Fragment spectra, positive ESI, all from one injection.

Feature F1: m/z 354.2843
Large (20-100%): m/z 103.0754 [C5H11O2+]
Medium (5-20%): m/z 308.8997 / 284.2951 / 87.0442 [C4H7O2+] / 59.0497 [C3H7O+]
Small (0-5%): m/z 275.7848 / 271.7066 / 258.8637 / 229.9965 / 218.8694 / 119.0705 / 113.9641 / 57.0703 / 55.0546
Call: Likely formula C17H36O6 ([M+NH4]+, ion C17H40NO6+). Class: Organooxygen compounds. RT 9.3 min.
Possible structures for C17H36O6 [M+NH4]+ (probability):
CCCCOCCOCCOCOCCOCCOCCCC: 0.21
CCCCCCOCCOCCOCCOCCOCCOC: 0.07
other: 0.72

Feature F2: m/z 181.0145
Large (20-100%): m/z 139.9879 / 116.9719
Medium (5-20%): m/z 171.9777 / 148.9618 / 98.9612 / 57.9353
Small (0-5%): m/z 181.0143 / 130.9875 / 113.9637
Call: Likely inorganic or metal-containing ion. RT 9.4 min.

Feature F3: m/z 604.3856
Large (20-100%): m/z 263.1635 [C16H23O3+ from *CCOC(=O)CCc1cc(C)c(O)c(C(C)(C)C)c1] / 207.1015 [C12H15O3+] / 177.1276 [C12H17O+ from *Cc1cc(C)c(O)c(C(C)(C)C)c1] / 87.0443 [C4H7O2+]
Medium (5-20%): m/z 163.0757 [C10H11O2+] / 121.0651 [C8H9O+]
Small (0-5%): m/z 600.8085 / 92.0471 / 80.0019 / 64.9097
Call: Likely Cc1cc(CCC(=O)OCCOCCOCCOC(=O)CCc2cc(C)c(O)c(C(C)(C)C)c2)cc(C(C)(C)C)c1O (C34H50O8, [M+NH4]+). Class: Benzene and substituted derivatives. RT 9.4 min.
Possible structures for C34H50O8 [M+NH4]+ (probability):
Cc1cc(CCC(=O)OCCOCCOCCOC(=O)CCc2cc(C)c(O)c(C(C)(C)C)c2)cc(C(C)(C)C)c1O: 0.84
other: 0.16

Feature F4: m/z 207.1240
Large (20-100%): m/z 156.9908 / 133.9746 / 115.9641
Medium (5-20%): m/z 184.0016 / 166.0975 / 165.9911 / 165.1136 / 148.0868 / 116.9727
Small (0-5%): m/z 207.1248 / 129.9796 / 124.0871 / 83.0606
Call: Best ion formula, uncertain: C10H15N4O+. Another ion of the same compound would help confirm this. Some main peaks are unassigned, so the spectrum may be mixed. RT 9.4 min.

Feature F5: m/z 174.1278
Large (20-100%): m/z 174.1278 [C12H16N+ (precursor)] / 132.0808 [C9H10N+ (loss of C3H6)]
Medium (5-20%): m/z 159.1045 [C11H13N+•] / 151.9393 / 134.0710 / 133.9297 / 133.0761 / 118.0650 [C8H8N+ (loss of C4H8)] / 88.0218
Small (0-5%): m/z 158.0966 [C11H12N+ (loss of CH4)] / 145.0892 [C10H11N+•] / 144.0804 [C10H10N+ (loss of C2H6)] / 130.0323 / 59.0496
Call: [M+H]+ of C12H15N; best candidate, uncertain: 2,2,4-Trimethyl-1,2-dihydroquinoline, CC1=CC(C)(C)Nc2ccccc21. RT 9.4 min.
Possible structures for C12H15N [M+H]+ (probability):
2,2,4-Trimethyl-1,2-dihydroquinoline, CC1=CC(C)(C)Nc2ccccc21: 0.62
other: 0.38

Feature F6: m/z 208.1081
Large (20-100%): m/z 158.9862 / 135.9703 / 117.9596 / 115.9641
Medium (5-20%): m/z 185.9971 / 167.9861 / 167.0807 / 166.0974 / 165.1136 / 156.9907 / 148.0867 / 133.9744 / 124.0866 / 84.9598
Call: Best ion formula, uncertain: C10H14N3O2+. Another ion of the same compound would help confirm this. Some main peaks are unassigned, so the spectrum may be mixed. RT 9.4 min.

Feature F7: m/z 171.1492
Large (20-100%): m/z 171.1493 [C9H19N2O+ (precursor)] / 89.0710 [C3H9N2O+ (loss of C6H10)] / 72.0447 [C3H6NO+ (loss of C6H13N)]
Medium (5-20%): m/z 130.0609 / 93.0575 / 92.0496 [C6H6N+ (loss of C3H13NO)] / 83.0857 [C6H11+ (loss of C3H8N2O)] / 55.0548 [C4H7+ (loss of C5H12N2O)]
Small (0-5%): m/z 72.9374
Call: [M+H]+ of C9H18N2O; best candidate, uncertain: 3-Cyclohexyl-1,1-dimethylurea, CN(C)C(=O)NC1CCCCC1. RT 9.4 min.
Possible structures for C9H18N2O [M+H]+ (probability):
3-Cyclohexyl-1,1-dimethylurea, CN(C)C(=O)NC1CCCCC1: 0.58
other: 0.42

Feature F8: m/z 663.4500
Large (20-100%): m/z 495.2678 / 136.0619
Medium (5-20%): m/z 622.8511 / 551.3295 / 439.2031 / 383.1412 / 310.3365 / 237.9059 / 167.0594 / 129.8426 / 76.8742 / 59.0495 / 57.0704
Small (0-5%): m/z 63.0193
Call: Not annotated. RT 9.4 min.

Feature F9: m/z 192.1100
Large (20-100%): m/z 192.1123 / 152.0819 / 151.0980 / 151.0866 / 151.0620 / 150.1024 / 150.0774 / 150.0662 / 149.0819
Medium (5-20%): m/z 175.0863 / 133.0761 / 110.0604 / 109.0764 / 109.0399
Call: Unknown. RT 9.4 min.

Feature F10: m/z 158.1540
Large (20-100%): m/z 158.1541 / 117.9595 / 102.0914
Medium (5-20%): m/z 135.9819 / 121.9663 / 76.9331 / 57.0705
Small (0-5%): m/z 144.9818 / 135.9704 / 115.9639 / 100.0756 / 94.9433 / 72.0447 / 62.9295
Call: Likely formula C9H19NO ([M+H]+, ion C9H20NO+). RT 9.4 min.

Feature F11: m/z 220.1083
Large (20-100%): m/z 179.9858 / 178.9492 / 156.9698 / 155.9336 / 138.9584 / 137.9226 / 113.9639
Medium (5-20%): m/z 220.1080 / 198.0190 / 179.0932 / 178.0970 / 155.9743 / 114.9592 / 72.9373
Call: Neutral losses: C2H2O to 178.0970. RT 9.4 min.

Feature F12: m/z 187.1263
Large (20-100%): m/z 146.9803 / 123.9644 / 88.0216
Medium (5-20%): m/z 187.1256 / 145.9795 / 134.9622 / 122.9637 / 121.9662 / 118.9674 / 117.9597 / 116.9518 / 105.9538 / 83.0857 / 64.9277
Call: Best ion formula, uncertain: C9H19N2S+. This spectrum alone may not be enough to confirm it. Some main peaks are unassigned, so the spectrum may be mixed. RT 9.4 min.

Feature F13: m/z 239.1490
Large (20-100%): m/z 133.0860 [C6H13O3+ from *CCOCCOCCO] / 89.0598 [C4H9O2+ from *CCOCCO]
Medium (5-20%): m/z 198.1860 / 103.0314 / 99.0442 [C5H7O2+ (loss of C5H16O4)] / 56.0340
Call: Likely pentaethylene glycol, OCCOCCOCCOCCOCCO (C10H22O6, [M+H]+). RT 9.4 min.
Possible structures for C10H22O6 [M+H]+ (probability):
pentaethylene glycol, OCCOCCOCCOCCOCCO: 0.77
other: 0.23

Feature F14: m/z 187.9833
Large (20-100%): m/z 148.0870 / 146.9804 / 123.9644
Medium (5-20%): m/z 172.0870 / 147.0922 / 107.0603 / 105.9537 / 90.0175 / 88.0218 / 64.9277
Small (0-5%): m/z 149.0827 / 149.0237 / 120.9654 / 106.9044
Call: Likely inorganic or metal-containing ion. This scan alone may not settle the call. RT 9.5 min.

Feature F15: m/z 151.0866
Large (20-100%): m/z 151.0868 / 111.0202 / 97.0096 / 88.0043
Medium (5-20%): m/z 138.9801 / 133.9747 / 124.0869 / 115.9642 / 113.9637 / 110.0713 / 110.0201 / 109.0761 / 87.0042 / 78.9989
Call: Best ion formula, uncertain: C8H11N2O+. Some main peaks are unassigned, so the spectrum may be mixed. RT 9.5 min.

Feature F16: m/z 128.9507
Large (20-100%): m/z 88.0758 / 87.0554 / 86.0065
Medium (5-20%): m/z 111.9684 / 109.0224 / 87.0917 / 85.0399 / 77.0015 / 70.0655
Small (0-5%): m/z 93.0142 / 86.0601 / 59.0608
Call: No annotation. RT 9.5 min.

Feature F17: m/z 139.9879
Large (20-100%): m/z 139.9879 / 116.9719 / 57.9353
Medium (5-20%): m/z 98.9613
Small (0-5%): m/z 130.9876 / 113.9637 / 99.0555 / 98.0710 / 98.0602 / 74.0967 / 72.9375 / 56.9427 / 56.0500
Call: Likely inorganic or metal-containing ion. This scan alone may not settle the call. RT 9.5 min.

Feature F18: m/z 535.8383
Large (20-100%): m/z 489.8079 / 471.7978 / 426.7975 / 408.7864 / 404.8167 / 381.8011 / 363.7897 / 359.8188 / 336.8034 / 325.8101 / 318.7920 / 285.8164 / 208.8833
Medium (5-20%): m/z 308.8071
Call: Likely inorganic or metal-containing ion. RT 9.5 min.

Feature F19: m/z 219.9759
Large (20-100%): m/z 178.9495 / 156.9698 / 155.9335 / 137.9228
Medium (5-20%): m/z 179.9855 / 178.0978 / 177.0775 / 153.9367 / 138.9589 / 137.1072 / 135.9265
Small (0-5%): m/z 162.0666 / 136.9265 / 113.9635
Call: Likely inorganic or metal-containing ion. RT 9.5 min.

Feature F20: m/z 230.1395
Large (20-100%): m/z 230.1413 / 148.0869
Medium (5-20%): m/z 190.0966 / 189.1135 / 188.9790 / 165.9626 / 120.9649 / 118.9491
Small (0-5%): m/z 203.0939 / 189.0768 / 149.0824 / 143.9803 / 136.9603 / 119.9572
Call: Composition C12H16N5+; not identified further. This scan alone may not settle the call. RT 9.5 min.

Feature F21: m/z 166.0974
Large (20-100%): m/z 166.0973 [C8H12N3O+ (precursor)] / 125.9722 / 125.0821 / 124.0869 [C6H10N3+ (loss of C2H2O)]
Medium (5-20%): m/z 149.0710 [C8H9N2O+ (loss of NH3)] / 142.9668 / 126.0661 [C5H8N3O+ (loss of C3H4)] / 125.0904 / 125.0710 [C6H9N2O+ (loss of C2H3N)] / 116.9718 / 102.9562 / 84.9457 / 84.0444 [C4H6NO+ (loss of C4H6N2)] / 83.0605 [C4H7N2+ (loss of C4H5NO)]
Call: Likely formula C8H11N3O ([M+H]+, ion C8H12N3O+). RT 9.6 min.
Possible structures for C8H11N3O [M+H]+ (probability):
N-(4,6-dimethylpyrimidin-2-yl)acetamide, CC(=O)Nc1nc(C)cc(C)n1: 0.08
N-(2,6-dimethylpyrimidin-4-yl)acetamide, CC(=O)Nc1cc(C)nc(C)n1 (in silico): 0.04
1-(4,6-dimethyl-1,3,5-triazin-2-yl)propan-2-one, CC(=O)Cc1nc(C)nc(C)n1: 0.04
other: 0.84

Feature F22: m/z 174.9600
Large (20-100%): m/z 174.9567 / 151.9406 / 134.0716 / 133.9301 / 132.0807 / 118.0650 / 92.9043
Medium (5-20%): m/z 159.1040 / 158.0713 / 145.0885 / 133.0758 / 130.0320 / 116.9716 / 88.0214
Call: Likely inorganic or metal-containing ion. This scan alone may not settle the call. RT 9.6 min.

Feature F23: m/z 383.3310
Large (20-100%): m/z 121.0647 [C8H9O+]
Medium (5-20%): m/z 161.0959 [C11H13O+] / 147.0802 [C10H11O+] / 109.1010 [C8H13+] / 97.1013 [C7H13+] / 95.0855 [C7H11+] / 81.0701 [C6H9+]
Small (0-5%): m/z 383.3312 [C27H43O+ (precursor)] / 149.1334 / 135.9630 / 135.0808 / 123.1167 / 83.0855 [C6H11+] / 71.0857 [C5H11+]
Call: Best ion formula, uncertain: C27H43O+. This scan alone may not settle the call. RT 9.6 min.

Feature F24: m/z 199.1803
Large (20-100%): m/z 199.1805 [C11H23N2O+ (precursor)] / 158.1539 [C9H20NO+ (loss of C2H3N)] / 117.9594 / 115.9640 / 100.0757 [C5H10NO+ (loss of C6H13N)] / 74.0967 [C4H12N+ (loss of C7H11NO)]
Medium (5-20%): m/z 158.9860 / 156.9909 / 135.9699 / 133.9746
Small (0-5%): m/z 102.0912 [C5H12NO+ (loss of C6H11N)] / 83.0856 [C6H11+ (loss of C5H12N2O)] / 76.9332 / 72.0446
Call: Likely formula C11H22N2O ([M+H]+, ion C11H23N2O+). Class: Organic carbonic acids and derivatives. RT 9.6 min.
Possible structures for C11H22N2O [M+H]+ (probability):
3-cyclohexyl-1,1-diethylurea, CCN(CC)C(=O)NC1CCCCC1: 0.49
other: 0.51

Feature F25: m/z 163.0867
Large (20-100%): m/z 163.0862 [C9H11N2O+ (precursor)] / 122.0712 / 121.0762 [C7H9N2+ (loss of C2H2O)] / 82.0652 [C5H8N+ (loss of C4H3NO)] / 82.0288 [C4H4NO+ (loss of C5H7N)]
Medium (5-20%): m/z 147.0553 [C8H7N2O+ (loss of CH4)] / 141.0761 / 136.0865 / 136.0757 [C8H10NO+ (loss of HCN)] / 123.0917 / 123.0553 [C6H7N2O+ (loss of C3H4)] / 120.0555 / 105.0336 [C7H5O+ (loss of C2H6N2)] / 80.0495 [C5H6N+ (loss of C4H5NO)]
Call: Best ion formula, uncertain: C9H11N2O+. This spectrum alone may not be enough to confirm it. RT 9.6 min.

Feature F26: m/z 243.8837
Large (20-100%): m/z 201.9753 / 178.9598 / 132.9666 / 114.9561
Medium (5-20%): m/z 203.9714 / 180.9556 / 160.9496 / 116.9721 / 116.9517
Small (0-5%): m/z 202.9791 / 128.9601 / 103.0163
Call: Likely inorganic or metal-containing ion. RT 9.6 min.

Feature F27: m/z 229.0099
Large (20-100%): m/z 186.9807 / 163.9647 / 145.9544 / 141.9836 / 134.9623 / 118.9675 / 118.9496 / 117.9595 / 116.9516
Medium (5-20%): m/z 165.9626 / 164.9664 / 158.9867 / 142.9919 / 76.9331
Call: Likely inorganic or metal-containing ion. RT 9.6 min.

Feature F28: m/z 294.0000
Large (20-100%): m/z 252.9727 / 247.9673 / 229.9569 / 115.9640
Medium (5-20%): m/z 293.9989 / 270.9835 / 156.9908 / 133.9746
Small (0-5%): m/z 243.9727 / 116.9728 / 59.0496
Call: Likely inorganic or metal-containing ion. RT 9.6 min.

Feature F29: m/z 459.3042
Large (20-100%): m/z 347.1772 [C20H28O3P+ (loss of C8H16)] / 291.1139 [C16H20O3P+ (loss of C12H24)] / 235.0517 [C12H12O3P+]
Medium (5-20%): m/z 403.2403 [C24H36O3P+ (loss of C4H8)] / 348.1802 / 117.9594 / 115.9637 / 57.0705 [C4H9+]
Small (0-5%): m/z 434.9054 / 361.8972 / 258.8870 / 123.8635 / 123.0814 / 83.9599
Call: Likely formula C28H43O3P ([M+H]+, ion C28H44O3P+). Class: Benzene and substituted derivatives. RT 9.6 min.
Possible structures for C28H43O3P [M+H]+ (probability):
bis(2,4-ditert-butylphenyl) hydrogen phosphite, CC(C)(C)c1ccc(OP(O)Oc2ccc(C(C)(C)C)cc2C(C)(C)C)c(C(C)(C)C)c1: 0.30
bis(3,5-ditert-butylphenyl) hydrogen phosphite, CC(C)(C)c1cc(OP(O)Oc2cc(C(C)(C)C)cc(C(C)(C)C)c2)cc(C(C)(C)C)c1: 0.03
bis(3,4-ditert-butylphenyl) hydrogen phosphite, CC(C)(C)c1ccc(OP(O)Oc2ccc(C(C)(C)C)c(C(C)(C)C)c2)cc1C(C)(C)C: 0.03
other: 0.64

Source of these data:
Acquired on: Q Exactive
This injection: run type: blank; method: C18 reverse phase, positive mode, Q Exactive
Dataset: ONR Primary - plasma
